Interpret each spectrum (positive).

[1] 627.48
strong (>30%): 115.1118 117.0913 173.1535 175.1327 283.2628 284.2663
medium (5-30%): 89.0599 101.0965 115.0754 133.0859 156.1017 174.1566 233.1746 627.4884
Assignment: By mass alone: 117.0913 C6H13O2+, 101.0965 C6H13O+, 89.0599 C4H9O2+. Often a marker: 89.0599 (polyethylene glycol unit); isomers are possible. RT = 9.6 min

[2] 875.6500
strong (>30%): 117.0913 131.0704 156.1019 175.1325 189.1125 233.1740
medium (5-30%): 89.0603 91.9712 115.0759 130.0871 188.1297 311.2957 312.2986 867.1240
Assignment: By mass alone: 130.0871 C6H12NO2+, 117.0913 C6H13O2+, 115.0759 C6H11O2+, 89.0603 C4H9O2+. RT = 9.6 min

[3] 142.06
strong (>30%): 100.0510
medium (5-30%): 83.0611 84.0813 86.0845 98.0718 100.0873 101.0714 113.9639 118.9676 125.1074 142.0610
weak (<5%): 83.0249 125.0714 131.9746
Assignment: By mass alone: 83.0611 C4H7N2+. RT = 9.6 min

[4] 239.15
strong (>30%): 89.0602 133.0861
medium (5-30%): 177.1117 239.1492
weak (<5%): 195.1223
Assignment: By mass alone: 133.0861 C6H13O3+, 89.0602 C4H9O2+. Often a marker: 133.0861 (polyethylene glycol unit), 89.0602 (polyethylene glycol unit); isomers are possible. RT = 9.6 min

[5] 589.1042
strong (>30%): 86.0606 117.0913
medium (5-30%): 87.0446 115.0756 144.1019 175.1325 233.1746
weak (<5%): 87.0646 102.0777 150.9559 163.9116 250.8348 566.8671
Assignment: By mass alone: 117.0913 C6H13O2+, 115.0756 C6H11O2+, 87.0446 C4H7O2+, 86.0606 C4H8NO+. RT = 9.7 min

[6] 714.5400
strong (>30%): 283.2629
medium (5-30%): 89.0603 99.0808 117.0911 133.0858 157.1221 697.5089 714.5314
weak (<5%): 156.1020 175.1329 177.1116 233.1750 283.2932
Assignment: By mass alone: 99.0808 C6H11O+, 89.0603 C4H9O2+. RT = 9.8 min

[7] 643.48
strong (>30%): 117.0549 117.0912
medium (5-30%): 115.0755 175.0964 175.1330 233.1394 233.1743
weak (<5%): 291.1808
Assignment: By mass alone: 117.0912 C6H13O2+, 117.0549 C5H9O3+, 115.0755 C6H11O2+. RT = 10.3 min

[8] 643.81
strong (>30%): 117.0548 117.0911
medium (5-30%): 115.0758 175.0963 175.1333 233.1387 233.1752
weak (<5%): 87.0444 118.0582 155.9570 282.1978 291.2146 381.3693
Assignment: By mass alone: 117.0548 C5H9O3+, 115.0758 C6H11O2+. RT = 10.3 min

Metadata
Species: Homo sapiens
Instrument: Q Exactive
Material: feces
Method: Q Exactive
Data set: AMG SeedGrant
Keywords: fecal, American gut, uk gut
